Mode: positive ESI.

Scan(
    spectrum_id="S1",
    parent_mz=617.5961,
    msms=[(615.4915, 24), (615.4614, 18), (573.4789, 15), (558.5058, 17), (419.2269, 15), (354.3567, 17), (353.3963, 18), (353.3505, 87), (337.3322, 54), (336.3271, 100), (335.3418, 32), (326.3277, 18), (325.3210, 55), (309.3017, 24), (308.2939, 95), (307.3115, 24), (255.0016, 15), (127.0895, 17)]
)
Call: Ion C40H77N2O2+, likely [M+H]+ of C40H76N2O2; structure open. It comes off at 10.2 min.
Candidates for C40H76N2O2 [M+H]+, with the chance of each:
- N-[4-[[(E)-octadec-9-enoyl]amino]butyl]octadec-9-enamide, CCCCCCCCC=CCCCCCCCC(=O)NCCCCNC(=O)CCCCCCCC=CCCCCCCCC: 0.29
- CCCCCCCCC=CCCCCCCCC(=O)NCC(C)CNC(=O)CCCCCCCC=CCCCCCCCC: 0.06
- CCCCCCCCC=CCCCCCCCC(=O)NCCN(CC)C(=O)CCCCCCCC=CCCCCCCCC: 0.05
- something else: 0.60
Peaks:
- m/z 307.3115 C20H39N2+
- m/z 308.2939 C20H38NO+
- m/z 325.3210 C20H41N2O+
- m/z 335.3418 C22H43N2+
- m/z 336.3271 C22H42NO+
- m/z 353.3505 C22H45N2O+

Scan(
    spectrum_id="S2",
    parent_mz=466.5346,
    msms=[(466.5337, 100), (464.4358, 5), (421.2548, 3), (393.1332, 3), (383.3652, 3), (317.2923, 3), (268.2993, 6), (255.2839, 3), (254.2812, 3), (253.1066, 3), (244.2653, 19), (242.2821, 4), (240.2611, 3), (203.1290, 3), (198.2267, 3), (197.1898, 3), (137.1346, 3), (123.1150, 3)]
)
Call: Best ion formula, uncertain: C32H68N+. It comes off at 10.2 min.

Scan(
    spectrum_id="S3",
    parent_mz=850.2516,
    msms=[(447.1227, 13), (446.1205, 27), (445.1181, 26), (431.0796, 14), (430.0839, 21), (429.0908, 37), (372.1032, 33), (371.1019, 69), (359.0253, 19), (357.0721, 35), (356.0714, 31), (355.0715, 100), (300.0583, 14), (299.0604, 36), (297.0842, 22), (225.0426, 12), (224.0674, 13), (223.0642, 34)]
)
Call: Reads as siloxane background ion. It comes off at 10.3 min.

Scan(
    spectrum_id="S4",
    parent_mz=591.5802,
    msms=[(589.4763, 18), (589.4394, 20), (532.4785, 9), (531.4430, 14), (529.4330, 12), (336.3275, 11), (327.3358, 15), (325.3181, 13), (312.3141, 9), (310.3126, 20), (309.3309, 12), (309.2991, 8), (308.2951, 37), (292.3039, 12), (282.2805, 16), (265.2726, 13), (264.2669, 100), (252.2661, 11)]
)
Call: Candidate ion formulas, none certain: C38H75N2O2+ (38% of fragment height). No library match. It comes off at 10.3 min.

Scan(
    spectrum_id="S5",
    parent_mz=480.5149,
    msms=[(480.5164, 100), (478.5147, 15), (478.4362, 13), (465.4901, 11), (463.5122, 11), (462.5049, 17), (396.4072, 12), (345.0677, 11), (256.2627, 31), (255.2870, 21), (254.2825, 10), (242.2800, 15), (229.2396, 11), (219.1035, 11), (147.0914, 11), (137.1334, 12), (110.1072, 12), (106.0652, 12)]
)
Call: Best ion formula, uncertain: C32H66NO+. It comes off at 10.3 min.

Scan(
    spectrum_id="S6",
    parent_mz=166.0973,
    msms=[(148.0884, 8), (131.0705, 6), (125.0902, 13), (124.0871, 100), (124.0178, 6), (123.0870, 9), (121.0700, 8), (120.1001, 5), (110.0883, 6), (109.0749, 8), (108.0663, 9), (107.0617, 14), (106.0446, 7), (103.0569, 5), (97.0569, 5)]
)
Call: Ion C8H12N3O+, likely [M+H]+ of C8H11N3O; structure open. A better scan would help confirm this. It comes off at 10.4 min.
Peaks:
- m/z 109.0749 C6H9N2+ loss of C2H3NO
- m/z 124.0871 C6H10N3+ loss of C2H2O

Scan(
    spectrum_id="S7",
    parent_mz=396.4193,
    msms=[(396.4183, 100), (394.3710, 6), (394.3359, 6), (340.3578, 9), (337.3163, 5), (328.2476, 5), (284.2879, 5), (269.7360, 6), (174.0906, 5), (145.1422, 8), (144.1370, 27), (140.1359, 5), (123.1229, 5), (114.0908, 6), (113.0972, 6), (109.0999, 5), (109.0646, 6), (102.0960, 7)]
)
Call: Best ion formula, uncertain: C26H54NO+. A better scan would help confirm this. It comes off at 10.4 min.

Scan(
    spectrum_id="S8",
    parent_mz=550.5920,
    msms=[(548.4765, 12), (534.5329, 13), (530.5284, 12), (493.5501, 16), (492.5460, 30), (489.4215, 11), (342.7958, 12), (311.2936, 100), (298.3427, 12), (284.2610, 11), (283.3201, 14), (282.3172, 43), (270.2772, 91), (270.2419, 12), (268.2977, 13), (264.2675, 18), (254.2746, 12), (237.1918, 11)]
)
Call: Best ion formula, uncertain: C37H76NO+. Some main peaks are unassigned, so the spectrum may be mixed. It comes off at 10.5 min.

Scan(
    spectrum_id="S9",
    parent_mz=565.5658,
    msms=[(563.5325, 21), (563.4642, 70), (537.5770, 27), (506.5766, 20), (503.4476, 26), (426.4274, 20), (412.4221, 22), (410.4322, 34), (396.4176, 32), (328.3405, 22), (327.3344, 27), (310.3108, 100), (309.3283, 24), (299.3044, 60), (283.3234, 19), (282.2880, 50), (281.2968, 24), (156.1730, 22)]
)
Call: Formula: undetermined. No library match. It comes off at 10.6 min.

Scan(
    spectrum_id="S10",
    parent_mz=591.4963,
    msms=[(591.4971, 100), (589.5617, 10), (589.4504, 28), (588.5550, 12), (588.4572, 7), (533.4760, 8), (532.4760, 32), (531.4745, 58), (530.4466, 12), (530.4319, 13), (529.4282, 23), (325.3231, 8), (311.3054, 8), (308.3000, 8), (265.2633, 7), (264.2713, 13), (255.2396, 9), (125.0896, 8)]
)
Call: Precursor loses C2H4O2 to 531.4745. Formula: undetermined. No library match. It comes off at 10.6 min.

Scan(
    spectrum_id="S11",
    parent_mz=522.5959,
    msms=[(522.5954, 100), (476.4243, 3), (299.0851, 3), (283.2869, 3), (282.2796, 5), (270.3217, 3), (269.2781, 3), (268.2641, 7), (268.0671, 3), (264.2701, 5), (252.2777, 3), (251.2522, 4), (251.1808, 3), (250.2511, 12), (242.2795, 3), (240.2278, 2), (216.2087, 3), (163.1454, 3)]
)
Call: Best ion formula, uncertain: C36H76N+. It comes off at 10.6 min.

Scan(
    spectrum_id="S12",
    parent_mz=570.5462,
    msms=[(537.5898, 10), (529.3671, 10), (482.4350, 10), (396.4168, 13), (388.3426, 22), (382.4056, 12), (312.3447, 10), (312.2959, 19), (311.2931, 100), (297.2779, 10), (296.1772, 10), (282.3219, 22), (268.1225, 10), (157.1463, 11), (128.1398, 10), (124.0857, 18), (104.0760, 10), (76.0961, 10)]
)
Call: Best ion formula, uncertain: C35H72NO4+. It comes off at 10.8 min.
Peaks:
- m/z 297.2779 C19H37O2+
- m/z 311.2931 C20H39O2+
- m/z 382.4056 C25H52NO+ loss of C10H20O3
- m/z 388.3426 C22H46NO4+ loss of C13H26

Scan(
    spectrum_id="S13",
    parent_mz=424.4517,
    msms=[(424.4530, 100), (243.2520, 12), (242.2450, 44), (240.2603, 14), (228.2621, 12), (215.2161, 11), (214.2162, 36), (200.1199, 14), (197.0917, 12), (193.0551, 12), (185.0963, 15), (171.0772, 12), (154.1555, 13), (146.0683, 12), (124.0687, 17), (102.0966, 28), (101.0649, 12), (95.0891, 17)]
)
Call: Best ion formula, uncertain: C28H58NO+. Some main peaks are unassigned, so the spectrum may be mixed. It comes off at 10.8 min.

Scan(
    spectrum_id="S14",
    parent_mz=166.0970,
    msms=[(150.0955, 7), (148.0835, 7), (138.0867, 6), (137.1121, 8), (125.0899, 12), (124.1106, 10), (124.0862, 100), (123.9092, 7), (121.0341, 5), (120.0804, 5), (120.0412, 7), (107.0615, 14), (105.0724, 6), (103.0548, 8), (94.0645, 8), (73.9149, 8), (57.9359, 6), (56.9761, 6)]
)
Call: Ion C8H12N3O+, likely [M+H]+ of C8H11N3O; structure open. A better scan would help confirm this. It comes off at 10.9 min.
Candidates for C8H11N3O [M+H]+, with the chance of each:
- N-(4,6-dimethylpyrimidin-2-yl)acetamide, CC(=O)Nc1nc(C)cc(C)n1: 0.15
- something else: 0.85
Peaks:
- m/z 94.0645 C6H8N+ loss of C2H4N2O
- m/z 124.0862 C6H10N3+ loss of C2H2O

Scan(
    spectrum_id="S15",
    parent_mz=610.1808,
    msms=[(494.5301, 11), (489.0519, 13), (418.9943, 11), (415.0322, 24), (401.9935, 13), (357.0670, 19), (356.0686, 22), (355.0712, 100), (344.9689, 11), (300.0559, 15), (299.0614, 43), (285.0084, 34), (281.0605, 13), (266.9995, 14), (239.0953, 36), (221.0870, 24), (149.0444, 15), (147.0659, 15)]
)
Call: Reads as siloxane background ion. A better scan would help confirm this. It comes off at 10.9 min.

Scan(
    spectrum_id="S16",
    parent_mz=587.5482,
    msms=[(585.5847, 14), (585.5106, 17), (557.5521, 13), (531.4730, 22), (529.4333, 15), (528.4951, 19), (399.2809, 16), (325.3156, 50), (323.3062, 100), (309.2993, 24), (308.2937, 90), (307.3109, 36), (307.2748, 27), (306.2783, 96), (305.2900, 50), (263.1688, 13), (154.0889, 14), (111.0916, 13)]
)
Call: Ion C38H71N2O2+, likely [M+H]+ of C38H70N2O2; structure open. It comes off at 11.2 min.

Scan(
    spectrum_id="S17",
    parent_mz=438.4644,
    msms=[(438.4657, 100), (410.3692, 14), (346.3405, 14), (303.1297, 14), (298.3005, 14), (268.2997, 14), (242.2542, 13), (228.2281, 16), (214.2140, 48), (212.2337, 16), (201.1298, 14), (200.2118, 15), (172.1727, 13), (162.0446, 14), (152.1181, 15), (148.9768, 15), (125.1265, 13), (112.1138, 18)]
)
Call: Best ion formula, uncertain: C29H60NO+. A better scan would help confirm this. Some main peaks are unassigned, so the spectrum may be mixed. It comes off at 11.4 min.

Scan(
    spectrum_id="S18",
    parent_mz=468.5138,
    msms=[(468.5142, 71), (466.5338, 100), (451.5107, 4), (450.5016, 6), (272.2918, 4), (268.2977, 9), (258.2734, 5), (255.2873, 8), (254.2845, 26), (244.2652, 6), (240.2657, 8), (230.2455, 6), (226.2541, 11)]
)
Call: Best ion formula, uncertain: C31H66NO+. A better scan would help confirm this. It comes off at 11.4 min.

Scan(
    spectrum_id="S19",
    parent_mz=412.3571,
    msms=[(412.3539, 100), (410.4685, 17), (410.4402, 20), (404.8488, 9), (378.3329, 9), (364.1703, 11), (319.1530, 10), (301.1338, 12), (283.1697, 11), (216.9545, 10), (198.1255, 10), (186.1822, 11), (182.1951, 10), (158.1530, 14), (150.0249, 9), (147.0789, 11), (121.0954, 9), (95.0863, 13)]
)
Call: By mass alone: 95.0863 C7H11+. Formula: undetermined. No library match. It comes off at 11.4 min.

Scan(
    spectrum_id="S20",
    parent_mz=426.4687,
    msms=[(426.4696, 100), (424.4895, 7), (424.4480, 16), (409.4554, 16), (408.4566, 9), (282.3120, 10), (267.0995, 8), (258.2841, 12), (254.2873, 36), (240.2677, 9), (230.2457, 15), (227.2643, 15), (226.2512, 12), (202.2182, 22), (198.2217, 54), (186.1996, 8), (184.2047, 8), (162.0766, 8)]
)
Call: Best ion formula, uncertain: C28H60NO+. A better scan would help confirm this. It comes off at 11.5 min.

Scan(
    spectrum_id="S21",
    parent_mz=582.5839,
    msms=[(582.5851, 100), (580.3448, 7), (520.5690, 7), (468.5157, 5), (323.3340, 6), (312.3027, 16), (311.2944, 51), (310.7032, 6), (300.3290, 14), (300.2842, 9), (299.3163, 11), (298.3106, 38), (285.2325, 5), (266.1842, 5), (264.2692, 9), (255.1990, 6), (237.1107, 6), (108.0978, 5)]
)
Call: Best ion formula, uncertain: C37H76NO3+. A better scan would help confirm this. It comes off at 11.5 min.
Peaks:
- m/z 264.2692 C18H34N+
- m/z 298.3106 C19H40NO+
- m/z 311.2944 C20H39O2+
- m/z 468.5157 C31H66NO+ loss of C6H10O2
- m/z 582.5851 precursor

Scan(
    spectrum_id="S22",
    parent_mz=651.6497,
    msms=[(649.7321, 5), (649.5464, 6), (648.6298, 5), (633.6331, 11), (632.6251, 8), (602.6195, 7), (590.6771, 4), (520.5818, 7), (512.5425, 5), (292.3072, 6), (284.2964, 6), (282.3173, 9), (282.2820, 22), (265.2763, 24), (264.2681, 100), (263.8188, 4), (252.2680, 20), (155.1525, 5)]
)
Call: Tentatively the lipid Cer 42:1;O2 (C42H83NO3, [M+H]+). The selected precursor is its M+1 isotope peak. It comes off at 11.5 min.

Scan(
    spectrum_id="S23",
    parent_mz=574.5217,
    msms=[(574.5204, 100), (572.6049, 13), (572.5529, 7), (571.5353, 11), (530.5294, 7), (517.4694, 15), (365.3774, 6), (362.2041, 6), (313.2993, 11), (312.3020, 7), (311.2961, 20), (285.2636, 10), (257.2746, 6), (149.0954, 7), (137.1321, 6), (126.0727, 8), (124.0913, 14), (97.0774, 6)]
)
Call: Precursor loses CO2 to 530.5294. By mass alone: 137.1321 C10H17+. Formula: undetermined. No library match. It comes off at 11.5 min.

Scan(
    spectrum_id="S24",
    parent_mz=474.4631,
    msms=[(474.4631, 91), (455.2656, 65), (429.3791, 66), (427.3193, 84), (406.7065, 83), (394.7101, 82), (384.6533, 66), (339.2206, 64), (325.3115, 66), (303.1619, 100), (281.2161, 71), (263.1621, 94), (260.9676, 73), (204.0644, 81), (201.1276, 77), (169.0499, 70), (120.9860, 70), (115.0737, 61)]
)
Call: Best ion formula, uncertain: C30H61NNaO+. This ion alone may not settle the call. Some main peaks are unassigned, so the spectrum may be mixed. It comes off at 11.9 min.

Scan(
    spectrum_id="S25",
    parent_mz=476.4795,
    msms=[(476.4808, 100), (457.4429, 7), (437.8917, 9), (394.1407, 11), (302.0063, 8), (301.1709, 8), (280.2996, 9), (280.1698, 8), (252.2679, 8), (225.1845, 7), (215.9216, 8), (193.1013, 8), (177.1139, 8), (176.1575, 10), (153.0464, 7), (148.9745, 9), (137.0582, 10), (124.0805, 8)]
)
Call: The ion is C30H63NNaO+. This ion alone may not settle the call. It comes off at 12.0 min.

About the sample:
Source given for the study: Pseudomonas aeruginosa group
Acquired on: maXis
Study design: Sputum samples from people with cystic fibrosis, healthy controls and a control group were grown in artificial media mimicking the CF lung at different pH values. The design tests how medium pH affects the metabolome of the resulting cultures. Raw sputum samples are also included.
Run details: material: sputum culture in artificial CF medium; setting: pH 5.5; health: cystic fibrosis
Data set: WinCF pH Experiments
Tags: cystic fibrosis
